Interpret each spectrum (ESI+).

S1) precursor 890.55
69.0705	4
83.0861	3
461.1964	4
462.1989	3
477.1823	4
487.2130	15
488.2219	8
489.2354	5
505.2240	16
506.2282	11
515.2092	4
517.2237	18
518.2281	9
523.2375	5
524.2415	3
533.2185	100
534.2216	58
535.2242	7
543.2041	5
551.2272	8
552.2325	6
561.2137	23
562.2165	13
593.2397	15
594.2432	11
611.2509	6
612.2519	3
Ion C54H73N4O7+, likely [M+H]+ of C54H72N4O7; structure open. What was isolated is the M+1 isotope of that ion. (p = 0.79). Retention time: 652 s.

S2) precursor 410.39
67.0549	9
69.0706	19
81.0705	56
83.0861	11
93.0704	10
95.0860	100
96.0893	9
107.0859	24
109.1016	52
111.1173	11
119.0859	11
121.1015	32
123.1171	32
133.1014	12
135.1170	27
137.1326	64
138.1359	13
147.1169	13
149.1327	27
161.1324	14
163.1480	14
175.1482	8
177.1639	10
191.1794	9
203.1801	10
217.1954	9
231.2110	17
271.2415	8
Fragments with one fitting formula: 163.1480 C12H19+, 161.1324 C12H17+, 149.1327 C11H17+, 137.1326 C10H17+, 123.1171 C9H15+, 119.0859 C9H11+, 111.1173 C8H15+, 109.1016 C8H13+, 107.0859 C8H11+, 95.0860 C7H11+, 93.0704 C7H9+, 83.0861 C6H11+, 81.0705 C6H9+, 69.0706 C5H9+, 67.0549 C5H7+. No confident formula. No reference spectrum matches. Retention time: 653 s.

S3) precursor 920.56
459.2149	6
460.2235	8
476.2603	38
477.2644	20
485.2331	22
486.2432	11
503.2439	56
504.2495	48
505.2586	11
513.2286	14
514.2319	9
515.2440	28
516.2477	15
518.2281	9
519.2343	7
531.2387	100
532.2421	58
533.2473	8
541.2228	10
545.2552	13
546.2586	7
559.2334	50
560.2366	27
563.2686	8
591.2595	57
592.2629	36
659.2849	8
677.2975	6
Ion C55H75N4O8+, likely [M+H]+ of C55H74N4O8; structure open. What was isolated is the M+1 isotope of that ion. (p = 0.75). Retention time: 653 s.

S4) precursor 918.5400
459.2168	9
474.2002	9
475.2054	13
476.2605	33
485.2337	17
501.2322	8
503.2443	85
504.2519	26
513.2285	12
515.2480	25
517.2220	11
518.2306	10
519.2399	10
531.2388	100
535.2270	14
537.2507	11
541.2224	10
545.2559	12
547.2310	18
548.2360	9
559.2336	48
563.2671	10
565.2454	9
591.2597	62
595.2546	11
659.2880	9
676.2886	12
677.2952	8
Ion formula probably C55H73N4O8+. What was isolated is the M+1 isotope of that ion. (p = 0.62). Retention time: 653 s.

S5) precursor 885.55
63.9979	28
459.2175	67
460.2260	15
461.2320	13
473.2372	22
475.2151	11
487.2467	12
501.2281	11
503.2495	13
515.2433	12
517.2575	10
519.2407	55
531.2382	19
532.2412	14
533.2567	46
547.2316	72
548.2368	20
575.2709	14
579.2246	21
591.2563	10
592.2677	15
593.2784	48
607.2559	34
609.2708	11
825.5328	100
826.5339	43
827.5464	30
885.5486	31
No confident formula. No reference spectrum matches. Retention time: 656 s.

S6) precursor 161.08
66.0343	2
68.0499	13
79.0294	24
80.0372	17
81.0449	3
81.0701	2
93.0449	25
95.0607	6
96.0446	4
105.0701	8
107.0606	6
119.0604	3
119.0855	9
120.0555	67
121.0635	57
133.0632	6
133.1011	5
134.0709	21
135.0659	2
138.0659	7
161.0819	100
Fragments with one fitting formula: 134.0709 C7H8N3+, 95.0607 C5H7N2+, 93.0449 C5H5N2+, 68.0499 C4H6N+. No confident formula. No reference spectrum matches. Retention time: 658 s.

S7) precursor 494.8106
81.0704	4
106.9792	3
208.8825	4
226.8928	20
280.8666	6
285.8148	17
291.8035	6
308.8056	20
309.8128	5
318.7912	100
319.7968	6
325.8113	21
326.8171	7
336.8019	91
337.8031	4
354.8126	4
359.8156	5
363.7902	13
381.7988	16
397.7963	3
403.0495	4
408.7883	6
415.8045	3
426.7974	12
Reads as inorganic or metal-containing ion. (p = 0.80). Retention time: 658 s.

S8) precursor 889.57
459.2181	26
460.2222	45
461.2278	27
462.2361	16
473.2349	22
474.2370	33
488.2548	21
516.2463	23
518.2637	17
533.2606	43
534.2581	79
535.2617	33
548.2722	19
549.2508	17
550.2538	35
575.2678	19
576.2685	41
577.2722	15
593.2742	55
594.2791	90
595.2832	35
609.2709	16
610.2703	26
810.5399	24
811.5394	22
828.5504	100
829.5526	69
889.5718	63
Ion C55H75N4O6+, likely [M+H]+ of C55H74N4O6; structure open. What was isolated is the M+2 isotope of that ion. (p = 0.72). Retention time: 659 s.

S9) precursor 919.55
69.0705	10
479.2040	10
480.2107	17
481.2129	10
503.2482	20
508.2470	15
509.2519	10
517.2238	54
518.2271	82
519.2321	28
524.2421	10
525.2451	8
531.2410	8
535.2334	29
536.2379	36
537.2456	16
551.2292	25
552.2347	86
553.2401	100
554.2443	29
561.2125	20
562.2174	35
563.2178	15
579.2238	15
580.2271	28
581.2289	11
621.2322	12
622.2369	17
Fragments with one fitting formula: 69.0705 C5H9+. No confident formula. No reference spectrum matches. Retention time: 659 s.

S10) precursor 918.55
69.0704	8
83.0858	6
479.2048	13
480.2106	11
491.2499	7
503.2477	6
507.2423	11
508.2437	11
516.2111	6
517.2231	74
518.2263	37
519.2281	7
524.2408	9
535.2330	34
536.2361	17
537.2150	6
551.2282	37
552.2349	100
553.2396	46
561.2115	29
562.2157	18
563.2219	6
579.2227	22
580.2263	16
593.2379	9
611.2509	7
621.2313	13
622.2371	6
Ion formula probably C55H73N4O8+. Class: Tetrapyrroles and derivatives. What was isolated is the M+1 isotope of that ion. (p = 0.71). Retention time: 660 s.

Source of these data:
Organism or sample type: Euphorbiaceae
Instrument: Q-Exactive Plus
Preparation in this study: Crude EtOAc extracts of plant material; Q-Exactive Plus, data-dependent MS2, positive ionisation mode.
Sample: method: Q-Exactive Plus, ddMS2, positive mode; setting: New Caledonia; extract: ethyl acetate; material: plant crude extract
Data set: New Caledonian Euphorbiaceae part1
Tags: euphorbiaceae, new-caledonia
